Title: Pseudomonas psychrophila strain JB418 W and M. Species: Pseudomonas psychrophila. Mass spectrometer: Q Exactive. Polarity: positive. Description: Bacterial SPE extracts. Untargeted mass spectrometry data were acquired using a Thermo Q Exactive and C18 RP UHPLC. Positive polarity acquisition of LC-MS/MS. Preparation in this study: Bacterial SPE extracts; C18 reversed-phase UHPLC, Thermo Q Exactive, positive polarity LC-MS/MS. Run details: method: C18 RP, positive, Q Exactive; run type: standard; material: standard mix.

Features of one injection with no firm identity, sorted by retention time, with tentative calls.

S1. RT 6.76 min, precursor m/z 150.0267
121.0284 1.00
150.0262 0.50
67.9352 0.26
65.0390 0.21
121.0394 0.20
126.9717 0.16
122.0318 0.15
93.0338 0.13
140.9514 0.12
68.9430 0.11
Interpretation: Tentative composition C8H5O3+. The selected precursor is its M+1 isotope peak. Estimated probability 0.77.

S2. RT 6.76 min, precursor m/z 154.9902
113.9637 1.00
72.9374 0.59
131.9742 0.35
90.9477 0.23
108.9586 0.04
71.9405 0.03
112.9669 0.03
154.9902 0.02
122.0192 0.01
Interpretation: Likely inorganic or metal-containing ion. Estimated probability 0.80.

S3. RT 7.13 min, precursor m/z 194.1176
194.1175 1.00 C11H16NO2+ precursor
135.0440 0.68 C8H7O2+ loss of C3H9N
58.0656 0.19 C3H8N+ loss of C8H8O2
107.0491 0.04 C7H7O+ loss of C4H9NO
112.9668 0.04
136.0473 0.03
111.9680 0.03
189.0439 0.02
84.9597 0.01
115.0927 0.01
Interpretation: Tentatively (4-carboxyphenyl)methyl-trimethylazanium, C[N+](C)(C)Cc1ccc(C(=O)O)cc1 (C11H16NO2, [M]+). Estimated probability 0.57.
Structure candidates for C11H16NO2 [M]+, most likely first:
- (4-carboxyphenyl)methyl-trimethylazanium, C[N+](C)(C)Cc1ccc(C(=O)O)cc1, p=0.57
- (3-carboxyphenyl)methyl-trimethylazanium, C[N+](C)(C)Cc1cccc(C(=O)O)c1, p=0.06
- none of these, p=0.37

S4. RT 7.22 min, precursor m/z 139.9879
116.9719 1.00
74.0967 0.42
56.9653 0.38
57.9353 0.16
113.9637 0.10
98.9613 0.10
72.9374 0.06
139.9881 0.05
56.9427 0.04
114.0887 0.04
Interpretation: Likely inorganic or metal-containing ion. Estimated probability 0.80.

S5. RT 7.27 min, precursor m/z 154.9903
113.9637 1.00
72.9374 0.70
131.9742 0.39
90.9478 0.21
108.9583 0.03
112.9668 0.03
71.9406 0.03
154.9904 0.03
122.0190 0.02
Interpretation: Likely inorganic or metal-containing ion. Estimated probability 0.80.

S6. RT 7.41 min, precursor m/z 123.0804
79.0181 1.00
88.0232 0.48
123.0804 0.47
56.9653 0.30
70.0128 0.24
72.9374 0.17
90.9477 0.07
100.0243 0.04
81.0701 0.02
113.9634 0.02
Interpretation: C8H11O+; most likely C8H10O as [M+H]+. No structure assigned.

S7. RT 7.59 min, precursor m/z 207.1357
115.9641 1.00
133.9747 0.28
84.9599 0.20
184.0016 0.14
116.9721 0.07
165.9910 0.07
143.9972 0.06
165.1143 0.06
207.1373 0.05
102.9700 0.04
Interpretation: Tentative composition C11H20NaO2+. This ion alone may not settle the call. Some main peaks are unassigned, so the spectrum may be mixed.

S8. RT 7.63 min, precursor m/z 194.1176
194.1176 1.00 C11H16NO2+ precursor
135.0441 0.66 C8H7O2+ loss of C3H9N
58.0657 0.22 C3H8N+ loss of C8H8O2
107.0494 0.04 C7H7O+ loss of C4H9NO
112.9668 0.03
111.9682 0.02
136.0474 0.02
115.8900 0.01
Interpretation: Tentatively (4-carboxyphenyl)methyl-trimethylazanium, C[N+](C)(C)Cc1ccc(C(=O)O)cc1 (C11H16NO2, [M]+). Estimated probability 0.58.
Structure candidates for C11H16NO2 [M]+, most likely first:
- (4-carboxyphenyl)methyl-trimethylazanium, C[N+](C)(C)Cc1ccc(C(=O)O)cc1, p=0.58
- (3-carboxyphenyl)methyl-trimethylazanium, C[N+](C)(C)Cc1cccc(C(=O)O)c1, p=0.06
- none of these, p=0.36
